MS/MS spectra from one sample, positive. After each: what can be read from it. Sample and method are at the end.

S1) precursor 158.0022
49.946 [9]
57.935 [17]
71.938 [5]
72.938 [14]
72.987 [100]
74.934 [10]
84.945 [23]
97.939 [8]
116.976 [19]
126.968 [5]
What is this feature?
Reads as inorganic or metal-containing ion.

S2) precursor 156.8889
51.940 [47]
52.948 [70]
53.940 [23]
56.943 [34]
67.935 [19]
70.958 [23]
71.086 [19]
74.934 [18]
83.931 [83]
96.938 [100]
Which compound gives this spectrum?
No annotation.

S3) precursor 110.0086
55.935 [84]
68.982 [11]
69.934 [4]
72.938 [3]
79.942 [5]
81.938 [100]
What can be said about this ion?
Reads as inorganic or metal-containing ion.

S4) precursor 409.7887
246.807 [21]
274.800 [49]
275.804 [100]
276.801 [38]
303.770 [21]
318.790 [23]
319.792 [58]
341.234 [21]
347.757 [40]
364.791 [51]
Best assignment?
Not annotated.

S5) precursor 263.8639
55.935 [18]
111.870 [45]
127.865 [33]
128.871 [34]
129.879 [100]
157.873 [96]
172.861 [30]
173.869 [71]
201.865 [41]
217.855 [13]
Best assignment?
Reads as inorganic or metal-containing ion.

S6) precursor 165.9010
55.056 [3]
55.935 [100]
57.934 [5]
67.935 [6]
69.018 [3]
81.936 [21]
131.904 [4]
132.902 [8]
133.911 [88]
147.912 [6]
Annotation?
Reads as inorganic or metal-containing ion.

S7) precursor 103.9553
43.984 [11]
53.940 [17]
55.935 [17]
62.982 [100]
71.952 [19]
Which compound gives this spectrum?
Reads as inorganic or metal-containing ion.

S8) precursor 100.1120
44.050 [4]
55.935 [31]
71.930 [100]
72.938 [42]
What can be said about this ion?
Best ion formula, uncertain: C6H14N+. This spectrum alone may not be enough to confirm it. Much of the strong signal is not assigned to this ion.

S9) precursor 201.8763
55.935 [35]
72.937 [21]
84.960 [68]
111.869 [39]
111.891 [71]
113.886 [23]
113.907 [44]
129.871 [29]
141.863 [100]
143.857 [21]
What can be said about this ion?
Reads as inorganic or metal-containing ion.

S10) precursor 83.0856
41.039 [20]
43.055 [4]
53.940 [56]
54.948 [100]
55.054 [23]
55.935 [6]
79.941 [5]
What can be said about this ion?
Neutral losses: C2H4 to 55.054, C3H6 to 41.039. Best ion formula, uncertain: C6H11+. This spectrum alone may not be enough to confirm it. Much of the strong signal is not assigned to this ion.

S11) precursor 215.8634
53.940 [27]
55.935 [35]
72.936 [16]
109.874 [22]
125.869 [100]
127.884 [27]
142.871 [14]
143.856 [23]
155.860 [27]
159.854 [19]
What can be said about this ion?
No annotation.

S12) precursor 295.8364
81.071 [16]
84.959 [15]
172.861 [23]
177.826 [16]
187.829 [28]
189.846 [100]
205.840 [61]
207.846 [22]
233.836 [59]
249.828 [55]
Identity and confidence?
By mass alone: 81.071 C6H9+.

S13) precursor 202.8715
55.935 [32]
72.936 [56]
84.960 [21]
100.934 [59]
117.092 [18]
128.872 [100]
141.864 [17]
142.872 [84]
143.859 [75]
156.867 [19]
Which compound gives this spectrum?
Reads as inorganic or metal-containing ion.

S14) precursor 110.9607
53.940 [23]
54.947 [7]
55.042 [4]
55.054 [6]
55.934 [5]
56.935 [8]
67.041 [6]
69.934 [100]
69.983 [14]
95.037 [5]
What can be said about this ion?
Reads as inorganic or metal-containing ion.

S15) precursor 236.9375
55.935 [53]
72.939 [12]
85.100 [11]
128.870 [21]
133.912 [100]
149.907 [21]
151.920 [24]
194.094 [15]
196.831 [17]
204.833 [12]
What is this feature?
Reads as inorganic or metal-containing ion.

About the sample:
Species: Homo sapiens
Instrument: 6545 Q-TOF LC/MS
Data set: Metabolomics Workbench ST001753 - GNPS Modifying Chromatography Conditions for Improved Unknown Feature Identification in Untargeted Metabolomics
